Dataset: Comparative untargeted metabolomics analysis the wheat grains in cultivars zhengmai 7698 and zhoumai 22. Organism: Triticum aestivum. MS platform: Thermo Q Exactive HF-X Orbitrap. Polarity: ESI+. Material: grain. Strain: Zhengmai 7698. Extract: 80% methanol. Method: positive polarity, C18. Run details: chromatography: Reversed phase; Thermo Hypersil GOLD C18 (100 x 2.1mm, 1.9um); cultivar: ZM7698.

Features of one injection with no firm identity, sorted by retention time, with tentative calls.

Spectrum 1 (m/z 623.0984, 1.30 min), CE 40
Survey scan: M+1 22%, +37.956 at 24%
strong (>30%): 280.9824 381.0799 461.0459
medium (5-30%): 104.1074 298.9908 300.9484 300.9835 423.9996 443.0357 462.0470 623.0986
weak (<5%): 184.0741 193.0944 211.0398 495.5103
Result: Losses from the precursor: C6H10O5 to 461.0459, C6H12O6 to 443.0357. Small ions: 104.1074 C5H14NO+.

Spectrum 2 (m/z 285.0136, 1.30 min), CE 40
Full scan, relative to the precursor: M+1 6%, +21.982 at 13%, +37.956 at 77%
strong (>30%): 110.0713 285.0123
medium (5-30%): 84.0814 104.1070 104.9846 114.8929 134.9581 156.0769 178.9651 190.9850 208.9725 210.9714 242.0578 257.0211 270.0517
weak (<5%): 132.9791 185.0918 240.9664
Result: Small ions: 84.0814 C5H10N+. Possible markers: 84.0814 (lysine or pipecolate immonium).

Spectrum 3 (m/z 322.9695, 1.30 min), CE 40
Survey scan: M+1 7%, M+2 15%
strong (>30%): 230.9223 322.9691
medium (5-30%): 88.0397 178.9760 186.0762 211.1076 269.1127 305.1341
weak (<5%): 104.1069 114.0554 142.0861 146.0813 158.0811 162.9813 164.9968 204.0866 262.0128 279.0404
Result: Small ions: 114.0554 C5H8NO2+, 104.1069 C5H14NO+, 88.0397 C3H6NO2+.

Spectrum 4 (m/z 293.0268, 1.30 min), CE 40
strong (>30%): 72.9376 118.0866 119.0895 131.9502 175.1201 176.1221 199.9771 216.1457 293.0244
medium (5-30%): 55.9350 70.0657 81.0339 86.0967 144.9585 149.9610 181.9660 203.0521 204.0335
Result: Small ions: 86.0967 C5H12N+, 81.0339 C5H5O+, 70.0657 C4H8N+. Possible markers: 86.0967 (leucine or isoleucine immonium), 70.0657 (proline immonium). The spectrum may be mixed.

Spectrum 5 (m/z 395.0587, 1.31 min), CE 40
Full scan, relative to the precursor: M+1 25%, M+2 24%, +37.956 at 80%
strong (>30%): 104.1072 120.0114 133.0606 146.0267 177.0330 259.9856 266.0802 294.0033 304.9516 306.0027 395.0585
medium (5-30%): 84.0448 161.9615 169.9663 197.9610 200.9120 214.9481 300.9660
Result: Reads as inorganic or metal-containing ion. This scan alone may not settle the call. Confidence 0.78.

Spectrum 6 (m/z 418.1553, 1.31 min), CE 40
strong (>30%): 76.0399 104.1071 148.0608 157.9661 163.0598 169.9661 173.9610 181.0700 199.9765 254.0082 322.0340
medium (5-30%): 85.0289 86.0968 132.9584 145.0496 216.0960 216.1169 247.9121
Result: Small ions: 104.1071 C5H14NO+, 86.0968 C5H12N+, 85.0289 C4H5O2+, 76.0399 C2H6NO2+. Possible markers: 104.1071 (choline).

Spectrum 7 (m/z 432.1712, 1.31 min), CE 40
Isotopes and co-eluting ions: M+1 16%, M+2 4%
strong (>30%): 90.0553 [C3H8NO2+]
medium (5-30%): 104.1072 [C5H14NO+] 258.1096 [C12H18O6+•] 296.0657
weak (<5%): 85.0290 109.0286 163.0599 181.0705 [C6H13O6+]
Result: Tentative composition C15H30NO13+. This ion alone may not settle the call. Confidence 0.61.

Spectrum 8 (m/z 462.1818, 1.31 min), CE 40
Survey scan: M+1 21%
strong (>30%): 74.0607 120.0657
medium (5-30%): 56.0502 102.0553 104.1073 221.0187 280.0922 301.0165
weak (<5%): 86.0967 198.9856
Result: Small ions: 120.0657 C4H10NO3+, 104.1073 C5H14NO+, 102.0553 C4H8NO2+, 74.0607 C3H8NO+, 56.0502 C3H6N+. Possible markers: 104.1073 (choline).

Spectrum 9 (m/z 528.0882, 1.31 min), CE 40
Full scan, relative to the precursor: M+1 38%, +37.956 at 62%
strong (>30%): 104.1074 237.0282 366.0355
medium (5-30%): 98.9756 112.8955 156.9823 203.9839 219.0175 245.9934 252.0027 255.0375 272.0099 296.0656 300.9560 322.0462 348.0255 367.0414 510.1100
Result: Losses from the precursor: C6H10O5 to 366.0355, C6H12O6 to 348.0255, C12H20O10 to 203.9839. Small ions: 104.1074 C5H14NO+. Possible markers: 104.1074 (choline).

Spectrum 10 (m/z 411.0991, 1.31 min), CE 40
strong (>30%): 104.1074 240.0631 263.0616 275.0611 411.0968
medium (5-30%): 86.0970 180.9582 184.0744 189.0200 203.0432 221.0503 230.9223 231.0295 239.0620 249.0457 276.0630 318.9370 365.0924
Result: Small ions: 104.1074 C5H14NO+, 86.0970 C5H12N+. Possible markers: 104.1074 (choline). The spectrum may be mixed.

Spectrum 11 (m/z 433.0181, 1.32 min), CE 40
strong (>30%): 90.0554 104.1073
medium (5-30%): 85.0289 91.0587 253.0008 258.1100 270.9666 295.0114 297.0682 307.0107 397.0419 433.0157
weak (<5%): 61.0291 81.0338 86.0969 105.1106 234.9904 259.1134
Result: Small ions: 104.1073 C5H14NO+, 90.0554 C3H8NO2+, 85.0289 C4H5O2+. Possible markers: 104.1073 (choline). The spectrum may be mixed.

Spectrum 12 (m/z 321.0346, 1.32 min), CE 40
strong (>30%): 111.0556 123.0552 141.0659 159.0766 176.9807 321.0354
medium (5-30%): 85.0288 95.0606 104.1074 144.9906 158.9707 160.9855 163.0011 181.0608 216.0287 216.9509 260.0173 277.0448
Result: Small ions: 111.0556 C5H7N2O+, 104.1074 C5H14NO+, 95.0606 C5H7N2+, 85.0288 C4H5O2+. Possible markers: 104.1074 (choline). The spectrum may be mixed.

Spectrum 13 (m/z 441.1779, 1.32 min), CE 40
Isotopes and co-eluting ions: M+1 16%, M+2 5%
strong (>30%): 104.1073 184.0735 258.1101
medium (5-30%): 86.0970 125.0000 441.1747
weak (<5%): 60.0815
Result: Small ions: 104.1073 C5H14NO+, 86.0970 C5H12N+. Possible markers: 104.1073 (choline). Tentative formulas, best first: C25H26N2NaO4+ 0.09.

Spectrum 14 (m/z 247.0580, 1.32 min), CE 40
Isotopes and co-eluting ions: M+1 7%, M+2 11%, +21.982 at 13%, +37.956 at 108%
strong (>30%): 98.9845 [H4O4P+ (loss of C6H12O4)] 173.0211 [C3H10O6P+ (loss of C3H6O2)]
medium (5-30%): 247.0582 [precursor]
weak (<5%): 213.8199
Result: Likely glycero-3-phospho-(1'-glycerol), O=P(O)(OCC(O)CO)OCC(O)CO (C6H15O8P, [M+H]+). Confidence 0.72.
Ranked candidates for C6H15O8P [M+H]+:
- glycero-3-phospho-(1'-glycerol), O=P(O)(OCC(O)CO)OCC(O)CO: 0.72
- O=P(O)(OCC(O)CO)OC(CO)CO: 0.04
- something else: 0.24

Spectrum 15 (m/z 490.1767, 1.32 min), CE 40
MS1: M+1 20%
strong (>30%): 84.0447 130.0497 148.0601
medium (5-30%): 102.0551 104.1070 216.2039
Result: Likely magnesium adduct ion: MgC17H30N4O11+. Confidence 0.56.
